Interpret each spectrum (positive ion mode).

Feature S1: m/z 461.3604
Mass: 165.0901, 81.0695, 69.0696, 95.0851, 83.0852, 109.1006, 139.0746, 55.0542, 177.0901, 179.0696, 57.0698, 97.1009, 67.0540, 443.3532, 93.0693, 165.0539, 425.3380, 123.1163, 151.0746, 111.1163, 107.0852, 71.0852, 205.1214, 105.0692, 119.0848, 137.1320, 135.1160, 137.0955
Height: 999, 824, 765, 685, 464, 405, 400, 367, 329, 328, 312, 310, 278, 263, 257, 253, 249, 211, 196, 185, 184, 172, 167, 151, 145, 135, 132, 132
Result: Composition C29H49O4+; not identified further. Likely class: Prenol lipids. A better scan would help confirm this. (p = 0.93). Observed at 8.5 min.
Peak formulas, by exact mass: 55.0542: C4H7+; 57.0698: C4H9+; 67.0540: C5H7+; 69.0696: C5H9+; 71.0852: C5H11+; 81.0695: C6H9+; 83.0852: C6H11+; 93.0693: C7H9+; 95.0851: C7H11+; 97.1009: C7H13+; 105.0692: C8H9+; 107.0852: C8H11+; 109.1006: C8H13+; 111.1163: C8H15+; 119.0848: C9H11+; 123.1163: C9H15+; 135.1160: C10H15+; 137.0955: C9H13O+; 137.1320: C10H17+; 139.0746: C8H11O2+; 151.0746: C9H11O2+; 165.0539: C9H9O3+; 165.0901: C10H13O2+; 177.0901: C11H13O2+; 179.0696: C10H11O3+; 205.1214: C13H17O2+; 425.3380: C29H45O2+ (loss of 2 H2O)

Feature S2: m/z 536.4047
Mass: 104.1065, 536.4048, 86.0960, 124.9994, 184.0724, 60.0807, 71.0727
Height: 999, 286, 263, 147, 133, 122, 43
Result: Likely the lipid LPC O-20:1 (C28H58NO6P, [M+H]+). (p = 0.87). Observed at 8.5 min.
Peak formulas, by exact mass: 60.0807: C3H10N+; 86.0960: C5H12N+; 104.1065: C5H14NO+; 124.9994: C2H6O4P+; 184.0724: C5H15NO4P+; 536.4048: C28H59NO6P+ (precursor)

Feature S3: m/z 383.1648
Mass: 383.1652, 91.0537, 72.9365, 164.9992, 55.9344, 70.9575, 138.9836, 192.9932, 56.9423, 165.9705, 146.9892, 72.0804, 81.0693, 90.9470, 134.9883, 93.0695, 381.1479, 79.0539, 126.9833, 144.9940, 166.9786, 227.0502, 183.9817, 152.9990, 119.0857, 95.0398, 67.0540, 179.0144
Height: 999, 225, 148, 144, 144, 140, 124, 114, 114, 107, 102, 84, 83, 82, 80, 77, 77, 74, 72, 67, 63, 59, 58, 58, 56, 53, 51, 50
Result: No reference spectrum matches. Formula: undetermined. Fragments with one fitting formula: 119.0857 C9H11+, 93.0695 C7H9+, 91.0537 C7H7+, 81.0693 C6H9+, 79.0539 C6H7+, 72.0804 C4H10N+, 67.0540 C5H7+. Observed at 8.5 min.

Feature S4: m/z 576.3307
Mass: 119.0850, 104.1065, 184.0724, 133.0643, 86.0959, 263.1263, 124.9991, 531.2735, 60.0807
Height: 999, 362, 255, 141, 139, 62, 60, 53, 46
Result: Likely formula C30H51NO6S ([M+Na]+, ion C30H51NNaO6S+). Likely class: Prenol lipids. Another ion of the same compound would help confirm this. (p = 0.80). Observed at 8.5 min.
Peak formulas, by exact mass: 60.0807: C3H10N+; 86.0959: C5H12N+; 104.1065: C5H14NO+; 119.0850: C9H11+; 133.0643: C9H9O+; 184.0724: C10H11NNaO+; 263.1263: C15H19O4+; 531.2735: C28H44NaO6S+ (loss of C2H7N)

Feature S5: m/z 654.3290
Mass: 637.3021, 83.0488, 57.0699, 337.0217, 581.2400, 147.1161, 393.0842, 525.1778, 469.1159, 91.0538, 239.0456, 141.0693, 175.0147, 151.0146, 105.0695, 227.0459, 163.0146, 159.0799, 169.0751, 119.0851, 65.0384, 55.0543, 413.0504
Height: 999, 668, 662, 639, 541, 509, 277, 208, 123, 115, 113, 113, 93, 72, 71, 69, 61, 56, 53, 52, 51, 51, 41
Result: [M+NH4]+ of C33H50O8P2; best candidate, uncertain: CC(C)(C)c1ccc(OP2(=O)OCC3(CO2)COP(=O)(Oc2ccc(C(C)(C)C)cc2C(C)(C)C)OC3)c(C(C)(C)C)c1. (p = 0.51). Observed at 8.6 min.
Peak formulas, by exact mass: 55.0543: C4H7+; 57.0699: C4H9+; 65.0384: C5H5+; 83.0488: C5H7O+; 91.0538: C7H7+; 105.0695: C8H9+; 119.0851: C9H11+; 141.0693: C11H9+; 147.1161: C11H15+; 151.0146: C4H8O4P+; 159.0799: C11H11O+; 163.0146: C5H8O4P+; 175.0147: C6H8O4P+; 227.0459: C10H12O4P+; 239.0456: C11H12O4P+; 337.0217: C11H15O8P2+; 393.0842: C15H23O8P2+; 469.1159: C21H27O8P2+ (loss of C12H27N); 525.1778: C25H35O8P2+ (loss of C8H19N); 581.2400: C29H43O8P2+ (loss of C4H11N); 637.3021: C33H51O8P2+ (loss of NH3)
Ranked candidates for C33H50O8P2 [M+NH4]+: CC(C)(C)c1ccc(OP2(=O)OCC3(CO2)COP(=O)(Oc2ccc(C(C)(C)C)cc2C(C)(C)C)OC3)c(C(C)(C)C)c1 0.51; none of these 0.49

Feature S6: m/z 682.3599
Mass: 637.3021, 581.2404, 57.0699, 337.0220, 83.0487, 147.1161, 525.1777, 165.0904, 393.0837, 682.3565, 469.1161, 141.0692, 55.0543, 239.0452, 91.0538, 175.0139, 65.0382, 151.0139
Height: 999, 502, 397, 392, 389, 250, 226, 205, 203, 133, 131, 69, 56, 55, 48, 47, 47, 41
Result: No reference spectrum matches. Formula: undetermined. Losses from the precursor: C2H7N to 637.3021. Fragments with one fitting formula: 147.1161 C11H15+, 141.0692 C11H9+, 57.0699 C4H9+, 55.0543 C4H7+. Observed at 8.6 min.

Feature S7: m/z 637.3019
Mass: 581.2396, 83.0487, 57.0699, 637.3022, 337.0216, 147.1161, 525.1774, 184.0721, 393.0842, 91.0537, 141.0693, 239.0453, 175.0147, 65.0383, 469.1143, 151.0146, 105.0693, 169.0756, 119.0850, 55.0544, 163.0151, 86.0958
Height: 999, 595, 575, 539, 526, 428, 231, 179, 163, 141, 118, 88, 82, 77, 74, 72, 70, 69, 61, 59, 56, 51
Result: Ion formula probably C33H51O8P2+. (p = 0.66). Observed at 8.6 min.
Peak formulas, by exact mass: 55.0544: C4H7+; 57.0699: C4H9+; 65.0383: C5H5+; 83.0487: C5H7O+; 91.0537: C7H7+; 105.0693: C8H9+; 119.0850: C9H11+; 141.0693: C11H9+; 147.1161: C11H15+; 151.0146: C4H8O4P+; 163.0151: C5H8O4P+; 175.0147: C6H8O4P+; 184.0721: C9H12O4+•; 239.0453: C11H12O4P+; 337.0216: C11H15O8P2+; 393.0842: C15H23O8P2+; 469.1143: C21H27O8P2+ (loss of C12H24); 525.1774: C25H35O8P2+ (loss of C8H16); 581.2396: C29H43O8P2+ (loss of C4H8); 637.3022: C33H51O8P2+ (precursor)

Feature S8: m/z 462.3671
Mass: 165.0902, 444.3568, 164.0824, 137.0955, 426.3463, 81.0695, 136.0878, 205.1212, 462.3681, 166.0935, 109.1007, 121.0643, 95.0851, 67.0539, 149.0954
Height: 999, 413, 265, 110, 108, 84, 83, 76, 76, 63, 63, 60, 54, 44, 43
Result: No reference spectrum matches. Tentative formulas, best first: C27H48N3O3+ 0.88; C25H53NO4P+ 0.11. Top candidate: [M+H]+ of C27H47N3O3. Assuming C27H48N3O3+: main product ions: 444.3568 C27H46N3O2+, 426.3463 C27H44N3O+, 205.1212 C13H17O2+, 165.0902 C10H13O2+, 149.0954 C10H13O+, 137.0955 C9H13O+, 121.0643 C8H9O+, 109.1007 C8H13+, 95.0851 C7H11+, 81.0695 C6H9+, 67.0539 C5H7+. Losses from the precursor: H2O to 444.3568, 2 H2O to 426.3463. Observed at 8.6 min.

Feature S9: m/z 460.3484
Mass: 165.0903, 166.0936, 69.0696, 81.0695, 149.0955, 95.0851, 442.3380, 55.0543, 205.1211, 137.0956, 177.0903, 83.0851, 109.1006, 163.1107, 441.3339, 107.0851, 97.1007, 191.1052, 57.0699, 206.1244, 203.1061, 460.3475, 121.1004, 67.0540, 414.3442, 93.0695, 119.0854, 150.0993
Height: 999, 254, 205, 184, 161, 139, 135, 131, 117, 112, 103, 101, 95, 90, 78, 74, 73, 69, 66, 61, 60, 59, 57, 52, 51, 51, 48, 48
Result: Composition C29H47O4+; not identified further. Likely class: Prenol lipids. What was isolated is the M+1 isotope of that ion. (p = 0.91). Observed at 8.6 min.

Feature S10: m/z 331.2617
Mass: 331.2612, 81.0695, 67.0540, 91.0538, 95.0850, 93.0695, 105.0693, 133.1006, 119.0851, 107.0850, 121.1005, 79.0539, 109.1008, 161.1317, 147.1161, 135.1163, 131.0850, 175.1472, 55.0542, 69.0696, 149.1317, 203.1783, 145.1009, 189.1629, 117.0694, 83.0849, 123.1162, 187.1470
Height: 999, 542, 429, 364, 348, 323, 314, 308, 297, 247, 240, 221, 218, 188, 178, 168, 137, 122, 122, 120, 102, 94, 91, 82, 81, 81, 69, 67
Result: Tentatively the lipid FA 22:4;O (C22H36O3, [M+H-H2O]+). (p = 0.84). Observed at 8.7 min.
Peak formulas, by exact mass: 55.0542: C4H7+; 67.0540: C5H7+; 69.0696: C5H9+; 79.0539: C6H7+; 81.0695: C6H9+; 83.0849: C6H11+; 91.0538: C7H7+; 93.0695: C7H9+; 95.0850: C7H11+; 105.0693: C8H9+; 107.0850: C8H11+; 109.1008: C8H13+; 117.0694: C9H9+; 119.0851: C9H11+; 121.1005: C9H13+; 123.1162: C9H15+; 131.0850: C10H11+; 133.1006: C10H13+ (loss of C12H22O2); 135.1163: C10H15+ (loss of C12H20O2); 145.1009: C11H13+ (loss of C11H22O2); 147.1161: C11H15+ (loss of C11H20O2); 149.1317: C11H17+ (loss of C11H18O2); 161.1317: C12H17+ (loss of C10H18O2); 175.1472: C13H19+ (loss of C9H16O2); 187.1470: C14H19+ (loss of C8H16O2); 189.1629: C14H21+ (loss of C8H14O2); 203.1783: C15H23+ (loss of C7H12O2); 331.2612: C22H35O2+ (precursor)

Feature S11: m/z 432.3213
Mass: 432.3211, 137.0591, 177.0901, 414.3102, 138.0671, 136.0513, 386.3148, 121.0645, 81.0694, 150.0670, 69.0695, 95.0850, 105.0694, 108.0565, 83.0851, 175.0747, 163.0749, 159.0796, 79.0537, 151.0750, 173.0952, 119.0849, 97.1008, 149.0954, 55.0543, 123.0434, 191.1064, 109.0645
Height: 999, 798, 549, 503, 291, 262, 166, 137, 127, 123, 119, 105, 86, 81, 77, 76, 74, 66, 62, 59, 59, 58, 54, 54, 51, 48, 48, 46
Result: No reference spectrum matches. Tentative formulas, best first: C25H42N3O3+ 0.88. Top candidate: [M+H]+ of C25H41N3O3. Assuming C25H42N3O3+: assigned ions: 414.3102 C25H40N3O2+, 386.3148 C24H40N3O+, 191.1064 C12H15O2+, 177.0901 C11H13O2+, 175.0747 C11H11O2+, 173.0952 C12H13O+, 163.0749 C10H11O2+, 159.0796 C11H11O+, 151.0750 C9H11O2+, 149.0954 C10H13O+, 137.0591 C8H9O2+, 123.0434 C7H7O2+, 121.0645 C8H9O+, 119.0849 C9H11+, 109.0645 C7H9O+, 105.0694 C8H9+, 97.1008 C7H13+, 95.0850 C7H11+, 83.0851 C6H11+, 81.0694 C6H9+, 79.0537 C6H7+, 69.0695 C5H9+, 55.0543 C4H7+. Losses from the precursor: H2O to 414.3102, CH2O2 to 386.3148. Observed at 8.7 min.

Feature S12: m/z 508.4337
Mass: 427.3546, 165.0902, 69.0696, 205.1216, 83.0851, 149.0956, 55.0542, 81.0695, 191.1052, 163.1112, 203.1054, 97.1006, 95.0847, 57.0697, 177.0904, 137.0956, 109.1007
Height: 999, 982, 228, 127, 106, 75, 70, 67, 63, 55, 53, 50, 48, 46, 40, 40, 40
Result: Likely formula C31H54O4 ([M+NH4]+, ion C31H58NO4+). Likely class: Prenol lipids. (p = 0.87). Observed at 8.7 min.
Peak formulas, by exact mass: 55.0542: C4H7+; 57.0697: C4H9+; 69.0696: C5H9+; 81.0695: C6H9+; 83.0851: C6H11+; 95.0847: C7H11+; 97.1006: C7H13+; 109.1007: C8H13+; 137.0956: C9H13O+; 149.0956: C10H13O+; 163.1112: C11H15O+; 165.0902: C10H13O2+; 177.0904: C11H13O2+; 191.1052: C12H15O2+; 203.1054: C13H15O2+; 205.1216: C13H17O2+; 427.3546: C29H47O2+ (loss of C2H11NO2)

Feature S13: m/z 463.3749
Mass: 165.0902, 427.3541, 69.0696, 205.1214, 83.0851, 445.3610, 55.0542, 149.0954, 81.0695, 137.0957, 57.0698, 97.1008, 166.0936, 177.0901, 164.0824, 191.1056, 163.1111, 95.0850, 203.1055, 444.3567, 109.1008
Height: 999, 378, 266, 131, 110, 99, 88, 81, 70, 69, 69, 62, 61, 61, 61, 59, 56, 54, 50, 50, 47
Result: Tentatively Cc1c(C)c2c(c(C)c1O)CCC(C)(CCCC(C)CCCC(C)(O)CCCC(C)(C)O)O2 or a related isomer (C29H50O4, [M+H]+). Likely class: Prenol lipids. (p = 0.51). Observed at 8.7 min.
Peak formulas, by exact mass: 55.0542: C4H7+; 57.0698: C4H9+; 69.0696: C5H9+; 81.0695: C6H9+; 83.0851: C6H11+; 95.0850: C7H11+; 97.1008: C7H13+; 109.1008: C8H13+; 137.0957: C9H13O+; 149.0954: C10H13O+; 163.1111: C11H15O+; 165.0902: C10H13O2+; 177.0901: C11H13O2+; 191.1056: C12H15O2+; 203.1055: C13H15O2+; 205.1214: C13H17O2+; 427.3541: C29H47O2+ (loss of 2 H2O)
Ranked candidates for C29H50O4 [M+H]+: Cc1c(C)c2c(c(C)c1O)CCC(C)(CCCC(C)CCCC(C)(O)CCCC(C)(C)O)O2 0.15; Cc1c(C)c2c(c(C)c1O)CCC(C)(CCCC(C)CC(O)CC(C)CCCC(C)(C)O)O2 0.05; none of these 0.80

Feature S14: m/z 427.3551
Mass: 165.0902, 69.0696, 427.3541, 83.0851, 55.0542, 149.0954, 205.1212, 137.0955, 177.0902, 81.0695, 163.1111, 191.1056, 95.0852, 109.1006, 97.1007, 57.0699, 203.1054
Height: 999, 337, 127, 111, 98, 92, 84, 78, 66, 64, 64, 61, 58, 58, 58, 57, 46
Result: Likely formula C29H46O2 ([M+H]+, ion C29H47O2+). Likely class: Prenol lipids. (p = 0.85). Observed at 8.8 min.
Peak formulas, by exact mass: 55.0542: C4H7+; 57.0699: C4H9+; 69.0696: C5H9+; 81.0695: C6H9+; 83.0851: C6H11+; 95.0852: C7H11+; 97.1007: C7H13+; 109.1006: C8H13+; 137.0955: C9H13O+; 149.0954: C10H13O+; 163.1111: C11H15O+; 165.0902: C10H13O2+; 177.0902: C11H13O2+; 191.1056: C12H15O2+; 203.1054: C13H15O2+; 205.1212: C13H17O2+; 427.3541: C29H47O2+ (precursor)
Ranked candidates for C29H46O2 [M+H]+: CC(C)=CCCC(C)=CCCC(C)CCCC1(C)CCc2c(C)c(O)c(C)c(C)c2O1 0.49; none of these 0.51

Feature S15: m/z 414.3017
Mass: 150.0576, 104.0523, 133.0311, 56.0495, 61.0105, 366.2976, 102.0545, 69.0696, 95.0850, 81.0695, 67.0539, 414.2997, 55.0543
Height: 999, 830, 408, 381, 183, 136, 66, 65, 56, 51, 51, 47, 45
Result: Likely the lipid FA 18:1 amide of methionine (C23H43NO3S, [M+H]+). (p = 0.78). Observed at 8.8 min.
Peak formulas, by exact mass: 55.0543: C4H7+; 56.0495: C3H6N+; 61.0105: C2H5S+; 67.0539: C5H7+; 69.0696: C5H9+; 81.0695: C6H9+; 95.0850: C7H11+; 102.0545: C4H8NO2+; 104.0523: C4H10NS+; 133.0311: C5H9O2S+; 150.0576: C5H12NO2S+; 366.2976: C22H40NO3+ (loss of CH4S); 414.2997: C23H44NO3S+ (precursor)

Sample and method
Source: Mus musculus
Mass spectrometer: Q Exactive
Study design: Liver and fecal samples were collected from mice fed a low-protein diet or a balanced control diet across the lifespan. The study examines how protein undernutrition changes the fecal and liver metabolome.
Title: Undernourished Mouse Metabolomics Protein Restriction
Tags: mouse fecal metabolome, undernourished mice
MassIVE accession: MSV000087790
